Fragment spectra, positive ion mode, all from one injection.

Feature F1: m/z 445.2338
76.9752   30
137.0598   382 = C8H9O2+
179.0702   162 = C10H11O3+
249.1608   67 = C14H21N2O2+
250.1438   999 = C14H20NO3+
267.1704   628 = C14H23N2O3+
307.8327   51
307.8797   35
307.9120   32
445.2334   373 = precursor
Interpretation: Tentatively JBIR-94, COc1cc(CCC(=O)NCCCCNC(=O)CCc2ccc(O)c(OC)c2)ccc1O (C24H32N2O6, [M+H]+). Class: Phenols. RT 333 s.
Ranked candidates for C24H32N2O6 [M+H]+: JBIR-94, COc1cc(CCC(=O)NCCCCNC(=O)CCc2ccc(O)c(OC)c2)ccc1O (66%) | none of these (34%)

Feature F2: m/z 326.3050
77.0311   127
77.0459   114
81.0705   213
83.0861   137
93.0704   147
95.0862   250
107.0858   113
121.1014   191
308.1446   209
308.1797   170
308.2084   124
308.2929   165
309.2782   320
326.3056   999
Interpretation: Composition C20H40NO2+; not identified further. RT 506 s.

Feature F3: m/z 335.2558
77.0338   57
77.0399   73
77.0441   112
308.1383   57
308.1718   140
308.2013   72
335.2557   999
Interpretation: Best ion formula, uncertain: C19H36NaO3+. This ion alone may not settle the call. RT 504 s.

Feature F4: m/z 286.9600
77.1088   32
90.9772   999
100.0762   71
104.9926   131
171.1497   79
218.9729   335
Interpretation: No confident formula. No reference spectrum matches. RT 55 s.

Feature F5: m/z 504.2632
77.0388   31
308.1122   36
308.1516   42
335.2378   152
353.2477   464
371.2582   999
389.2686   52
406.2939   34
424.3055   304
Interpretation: Best ion formula, uncertain: C24H42NO8S+. RT 592 s.

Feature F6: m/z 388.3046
81.0706   905 = C6H9+
93.0704   388 = C7H9+
95.0861   849 = C7H11+
99.0809   646 = C6H11O+
107.0859   373 = C8H11+
109.1016   632 = C8H13+
135.1169   333 = C10H15+
147.1169   578 = C11H15+
163.1486   362 = C12H19+
229.1436   548 = C12H21O4+
243.2110   483 = C18H27+
261.2214   679 = C18H29O+
279.2319   709 = C18H31O2+
353.2686   999 = C21H37O4+ (loss of H2O + NH3)
Interpretation: C21H42NO5+; most likely C21H38O5 as [M+NH4]+. No structure assigned. RT 473 s.

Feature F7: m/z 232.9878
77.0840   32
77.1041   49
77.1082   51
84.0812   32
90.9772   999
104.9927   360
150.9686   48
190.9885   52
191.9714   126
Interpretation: Reads as inorganic or metal-containing ion. RT 54 s.

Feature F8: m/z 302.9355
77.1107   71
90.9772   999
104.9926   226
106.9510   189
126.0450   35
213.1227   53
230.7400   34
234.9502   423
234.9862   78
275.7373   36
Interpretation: Reads as inorganic or metal-containing ion. RT 55 s.

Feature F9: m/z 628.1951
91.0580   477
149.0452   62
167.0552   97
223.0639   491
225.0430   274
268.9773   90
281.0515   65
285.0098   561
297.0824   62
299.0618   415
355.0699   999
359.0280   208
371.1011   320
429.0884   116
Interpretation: Reads as siloxane background ion. RT 539 s.

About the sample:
Source: Mus musculus
MS platform: Q Exactive
Extract: methanol-water (4:1)
Time: day 0
Material: feces
Treatment: iron-enriched diet (0.6% Fe)
Method: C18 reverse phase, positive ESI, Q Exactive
Health: healthy
Dataset: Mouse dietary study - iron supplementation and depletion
Keywords: Dietary study, iron, metals
